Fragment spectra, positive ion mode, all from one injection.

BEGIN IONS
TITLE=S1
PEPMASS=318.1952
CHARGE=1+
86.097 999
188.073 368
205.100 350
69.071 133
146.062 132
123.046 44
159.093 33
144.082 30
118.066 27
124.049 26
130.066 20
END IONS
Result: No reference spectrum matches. No formula scored well. Fragments with one fitting formula: 86.097 C5H12N+, 69.071 C5H9+. Commonly read as 86.097 (leucine or isoleucine immonium), though other structures fit. Elutes at 4.0 min.

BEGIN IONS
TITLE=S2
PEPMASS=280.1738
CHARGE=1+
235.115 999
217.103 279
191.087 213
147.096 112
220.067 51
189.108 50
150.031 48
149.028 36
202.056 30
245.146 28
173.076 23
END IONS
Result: Tentative composition C12H26NO6+. A better scan would help confirm this. Some main peaks are unassigned, so the spectrum may be mixed. Elutes at 4.3 min.

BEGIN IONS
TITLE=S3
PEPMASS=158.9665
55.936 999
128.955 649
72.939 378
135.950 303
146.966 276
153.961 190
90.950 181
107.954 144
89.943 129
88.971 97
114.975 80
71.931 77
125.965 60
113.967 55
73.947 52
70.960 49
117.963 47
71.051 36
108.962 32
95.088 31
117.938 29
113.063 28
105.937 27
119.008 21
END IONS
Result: Reads as inorganic or metal-containing ion. (p = 0.80). Elutes at 4.1 min.

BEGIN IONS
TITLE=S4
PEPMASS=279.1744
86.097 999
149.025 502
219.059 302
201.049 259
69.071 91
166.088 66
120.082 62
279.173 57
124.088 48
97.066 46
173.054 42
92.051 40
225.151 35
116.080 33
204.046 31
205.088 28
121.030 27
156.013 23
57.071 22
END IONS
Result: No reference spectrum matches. No formula scored well. Fragments with one fitting formula: 86.097 C5H12N+, 69.071 C5H9+. Commonly read as 86.097 (leucine or isoleucine immonium), though other structures fit. Elutes at 4.0 min.

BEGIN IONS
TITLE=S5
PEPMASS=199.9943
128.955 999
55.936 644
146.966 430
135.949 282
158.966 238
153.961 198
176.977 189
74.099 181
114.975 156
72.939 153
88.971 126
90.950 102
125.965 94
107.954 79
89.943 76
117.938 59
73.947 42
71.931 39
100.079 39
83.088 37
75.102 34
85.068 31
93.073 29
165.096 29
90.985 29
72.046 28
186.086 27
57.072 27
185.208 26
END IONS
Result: Reads as inorganic or metal-containing ion. (p = 0.80). Elutes at 4.4 min.

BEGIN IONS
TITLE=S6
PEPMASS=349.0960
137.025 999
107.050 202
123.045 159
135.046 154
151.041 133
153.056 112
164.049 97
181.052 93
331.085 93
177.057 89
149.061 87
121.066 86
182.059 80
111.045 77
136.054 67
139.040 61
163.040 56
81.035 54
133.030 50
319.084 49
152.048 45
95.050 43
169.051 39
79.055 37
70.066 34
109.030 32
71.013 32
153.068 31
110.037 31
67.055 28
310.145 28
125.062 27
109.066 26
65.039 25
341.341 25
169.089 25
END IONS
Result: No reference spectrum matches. No formula scored well. Fragments with one fitting formula: 81.035 C5H5O+. Elutes at 4.0 min.

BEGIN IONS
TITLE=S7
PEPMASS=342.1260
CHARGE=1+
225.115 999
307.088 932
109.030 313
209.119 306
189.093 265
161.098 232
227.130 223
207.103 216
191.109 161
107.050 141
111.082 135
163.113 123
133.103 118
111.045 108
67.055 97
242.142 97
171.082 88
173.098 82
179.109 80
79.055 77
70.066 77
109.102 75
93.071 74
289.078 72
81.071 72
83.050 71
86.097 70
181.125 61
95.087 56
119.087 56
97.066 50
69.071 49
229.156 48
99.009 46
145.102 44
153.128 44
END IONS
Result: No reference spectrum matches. Tentative formulas, best first: C16H22FNO4P+ 0.70. Under C16H22FNO4P+: peaks explained: 307.088 C16H17FO3P+, 145.102 C8H14FO+, 133.103 C7H14FO+, 119.087 C6H12FO+, 97.066 C6H9O+, 83.050 C5H7O+, 81.071 C6H9+, 69.071 C5H9+, 67.055 C5H7+. Mass differences fit H2O + NH3 to 307.088. Elutes at 4.0 min.

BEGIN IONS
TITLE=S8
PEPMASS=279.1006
120.084 999 C5H14NS+
279.100 230 C10H19N2O5S+ (precursor)
149.027 120 C5H9O3S+
219.062 82
201.051 63 C7H9N2O5+
86.098 52
103.057 46 C5H11S+
END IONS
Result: Tentative composition C10H19N2O5S+. This spectrum alone may not be enough to confirm it. (p = 0.55). Elutes at 4.1 min.
Possible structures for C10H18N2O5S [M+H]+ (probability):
0.23 Met-Glu, CSCCC(N)C(=O)NC(CCC(=O)O)C(=O)O
0.77 other

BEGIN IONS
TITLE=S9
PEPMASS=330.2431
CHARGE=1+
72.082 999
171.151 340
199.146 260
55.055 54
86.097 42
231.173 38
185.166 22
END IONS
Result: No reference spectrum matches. No formula scored well. Fragments with one fitting formula: 72.082 C4H10N+, 55.055 C4H7+. Elutes at 4.0 min.

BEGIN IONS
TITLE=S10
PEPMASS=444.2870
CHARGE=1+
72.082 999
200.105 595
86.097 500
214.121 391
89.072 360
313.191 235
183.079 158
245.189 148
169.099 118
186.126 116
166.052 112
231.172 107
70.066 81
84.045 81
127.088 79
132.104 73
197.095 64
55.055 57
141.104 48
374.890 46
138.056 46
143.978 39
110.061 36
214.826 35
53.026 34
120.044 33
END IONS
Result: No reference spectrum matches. No formula scored well. Fragments with one fitting formula: 127.088 C6H11N2O+, 89.072 C3H9N2O+, 86.097 C5H12N+, 72.082 C4H10N+, 70.066 C4H8N+, 55.055 C4H7+. Commonly read as 86.097 (leucine or isoleucine immonium), though other structures fit. Elutes at 4.0 min.

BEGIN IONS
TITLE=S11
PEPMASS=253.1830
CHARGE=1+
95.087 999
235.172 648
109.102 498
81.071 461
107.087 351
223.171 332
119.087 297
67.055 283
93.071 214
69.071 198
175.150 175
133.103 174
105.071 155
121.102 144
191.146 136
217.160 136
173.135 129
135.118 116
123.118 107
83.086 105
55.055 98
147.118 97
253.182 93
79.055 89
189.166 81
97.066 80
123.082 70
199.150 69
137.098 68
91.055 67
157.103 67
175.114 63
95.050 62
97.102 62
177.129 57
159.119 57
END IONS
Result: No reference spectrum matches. No formula scored well. Mass differences fit H2O to 235.172, CH2O to 223.171. Elutes at 4.0 min.

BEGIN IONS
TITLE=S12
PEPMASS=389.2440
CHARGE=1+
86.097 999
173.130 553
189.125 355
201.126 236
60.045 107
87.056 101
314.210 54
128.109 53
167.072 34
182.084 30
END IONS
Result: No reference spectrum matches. No formula scored well. Fragments with one fitting formula: 87.056 C3H7N2O+, 86.097 C5H12N+, 60.045 C2H6NO+. Commonly read as 86.097 (leucine or isoleucine immonium), though other structures fit. Elutes at 4.0 min.

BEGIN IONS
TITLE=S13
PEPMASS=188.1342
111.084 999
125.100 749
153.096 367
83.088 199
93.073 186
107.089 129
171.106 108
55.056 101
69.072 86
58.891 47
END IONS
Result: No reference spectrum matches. No formula scored well. Mass differences fit NH3 to 171.106, H2O + NH3 to 153.096. Elutes at 4.3 min.

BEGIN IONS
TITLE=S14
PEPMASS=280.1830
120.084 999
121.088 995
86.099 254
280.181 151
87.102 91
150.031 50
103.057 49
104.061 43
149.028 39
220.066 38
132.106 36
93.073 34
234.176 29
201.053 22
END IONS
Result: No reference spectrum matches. Tentative formulas, best first: C15H26N3S+ 0.09. Elutes at 4.1 min.

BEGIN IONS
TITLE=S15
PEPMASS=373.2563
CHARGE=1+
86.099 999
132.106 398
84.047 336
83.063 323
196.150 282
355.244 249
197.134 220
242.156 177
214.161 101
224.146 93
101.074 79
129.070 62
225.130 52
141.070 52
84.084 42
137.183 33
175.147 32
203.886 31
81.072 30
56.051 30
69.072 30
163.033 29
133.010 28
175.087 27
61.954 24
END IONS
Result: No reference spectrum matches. No formula scored well. Mass differences fit H2O to 355.244. Fragments with one fitting formula: 141.070 C11H9+, 129.070 C10H9+. Elutes at 4.1 min.

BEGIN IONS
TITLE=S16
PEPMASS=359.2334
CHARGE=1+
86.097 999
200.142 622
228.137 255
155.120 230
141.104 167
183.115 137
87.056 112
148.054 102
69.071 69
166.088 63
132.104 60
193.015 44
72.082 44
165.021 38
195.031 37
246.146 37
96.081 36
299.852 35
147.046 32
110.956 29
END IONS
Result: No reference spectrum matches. Tentative formulas, best first: C21H31N2O3+ 0.32. Fragments with one fitting formula: 87.056 C3H7N2O+, 86.097 C5H12N+, 69.071 C5H9+. Commonly read as 86.097 (leucine or isoleucine immonium), though other structures fit. Elutes at 4.0 min.

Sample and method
Organism: Mus musculus
Acquired on: Q Exactive
Project: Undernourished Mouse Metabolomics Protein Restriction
